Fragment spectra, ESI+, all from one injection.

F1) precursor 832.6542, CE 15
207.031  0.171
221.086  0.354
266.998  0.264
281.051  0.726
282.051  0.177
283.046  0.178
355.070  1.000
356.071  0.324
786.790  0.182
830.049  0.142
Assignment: Not annotated. The spectrum may be mixed. Retention time: 14.8 min.

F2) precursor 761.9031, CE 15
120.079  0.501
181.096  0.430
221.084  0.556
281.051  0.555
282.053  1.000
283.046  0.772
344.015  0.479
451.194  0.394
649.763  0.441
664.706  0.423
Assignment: Reads as multiply charged ion. Another ion of the same compound would help confirm this. The spectrum may be mixed. Retention time: 14.9 min.

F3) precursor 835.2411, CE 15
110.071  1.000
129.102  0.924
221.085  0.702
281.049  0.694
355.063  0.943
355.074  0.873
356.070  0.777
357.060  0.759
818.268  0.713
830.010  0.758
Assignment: Reads as siloxane background ion. This scan alone may not settle the call. The spectrum may be mixed. Retention time: 14.9 min.

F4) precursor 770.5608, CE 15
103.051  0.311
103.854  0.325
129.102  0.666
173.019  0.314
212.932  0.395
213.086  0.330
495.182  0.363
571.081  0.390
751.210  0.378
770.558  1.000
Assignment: Reads as multiply charged ion. Another ion of the same compound would help confirm this. The spectrum may be mixed. Retention time: 15.0 min.

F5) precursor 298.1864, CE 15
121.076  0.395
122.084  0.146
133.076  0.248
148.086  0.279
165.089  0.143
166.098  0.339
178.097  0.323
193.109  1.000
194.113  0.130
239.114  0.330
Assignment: Tentative composition C13H24N5O3+. Retention time: 15.3 min.
Peaks:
121.076 C7H9N2+
122.084 C7H10N2+•
133.076 C8H9N2+
148.086 C8H10N3+
165.089 C8H11N3O+•
166.098 C8H12N3O+
178.097 C9H12N3O+
193.109 C9H13N4O+
239.114 C10H15N4O3+ loss of C3H9N
Chance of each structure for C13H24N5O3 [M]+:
29% Diphthamide, C[N+](C)(C)C(CCc1nc(CC(N)C(=O)O)c[nH]1)C(N)=O
71% not listed

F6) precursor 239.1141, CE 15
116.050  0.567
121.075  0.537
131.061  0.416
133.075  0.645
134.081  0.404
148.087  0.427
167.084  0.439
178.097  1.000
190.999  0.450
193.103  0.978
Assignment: Fragments with one fitting formula: 134.081 C5H12NO3+, 116.050 C8H6N+. Retention time: 15.4 min.

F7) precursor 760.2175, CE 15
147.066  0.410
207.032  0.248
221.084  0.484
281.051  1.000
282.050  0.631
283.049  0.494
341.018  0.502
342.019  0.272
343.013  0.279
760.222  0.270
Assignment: Reads as siloxane background ion. Retention time: 15.5 min.

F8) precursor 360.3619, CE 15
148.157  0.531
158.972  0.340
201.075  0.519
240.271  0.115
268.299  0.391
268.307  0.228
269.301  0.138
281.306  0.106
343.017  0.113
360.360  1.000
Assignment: Tentative composition C25H46N+. Some main peaks are unassigned, so the spectrum may be mixed. Retention time: 15.5 min.

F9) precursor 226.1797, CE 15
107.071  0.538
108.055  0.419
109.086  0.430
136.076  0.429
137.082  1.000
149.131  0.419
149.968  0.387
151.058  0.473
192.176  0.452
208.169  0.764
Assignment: Tentative composition C13H24NO2+. Some main peaks are unassigned, so the spectrum may be mixed. Retention time: 15.6 min.

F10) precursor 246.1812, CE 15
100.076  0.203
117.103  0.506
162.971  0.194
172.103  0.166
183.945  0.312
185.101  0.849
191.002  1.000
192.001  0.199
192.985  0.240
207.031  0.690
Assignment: Fragments with one fitting formula: 117.103 C5H13N2O+, 100.076 C5H10NO+. Retention time: 15.6 min.

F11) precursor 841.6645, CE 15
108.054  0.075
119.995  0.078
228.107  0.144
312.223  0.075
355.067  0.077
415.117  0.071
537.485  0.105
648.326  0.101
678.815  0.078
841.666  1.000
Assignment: Composition C51H94KO6+; not identified further. Another ion of the same compound would help confirm this. Retention time: 15.7 min.

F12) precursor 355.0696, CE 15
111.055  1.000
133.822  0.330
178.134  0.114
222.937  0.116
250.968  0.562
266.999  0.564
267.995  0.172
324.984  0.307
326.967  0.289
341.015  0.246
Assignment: Unassigned. Retention time: 15.7 min.

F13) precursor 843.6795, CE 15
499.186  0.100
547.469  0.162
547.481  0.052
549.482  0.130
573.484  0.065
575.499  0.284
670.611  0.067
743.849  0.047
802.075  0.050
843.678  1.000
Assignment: Tentative composition C51H96KO6+. Another ion of the same compound would help confirm this. Retention time: 15.8 min.

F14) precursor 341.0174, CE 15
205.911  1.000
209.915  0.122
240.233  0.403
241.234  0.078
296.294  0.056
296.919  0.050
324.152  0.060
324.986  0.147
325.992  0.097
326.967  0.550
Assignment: Reads as inorganic or metal-containing ion. This scan alone may not settle the call. Retention time: 15.8 min.

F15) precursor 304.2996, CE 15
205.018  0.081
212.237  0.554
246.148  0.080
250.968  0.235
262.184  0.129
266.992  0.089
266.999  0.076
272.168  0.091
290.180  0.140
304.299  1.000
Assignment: Tentatively Benzododecinium, CCCCCCCCCCCC[N+](C)(C)Cc1ccccc1 or a related isomer (C21H38N, [M]+). Retention time: 16.0 min.

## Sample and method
Mass spectrometer: Waters SYNAPT G2-S
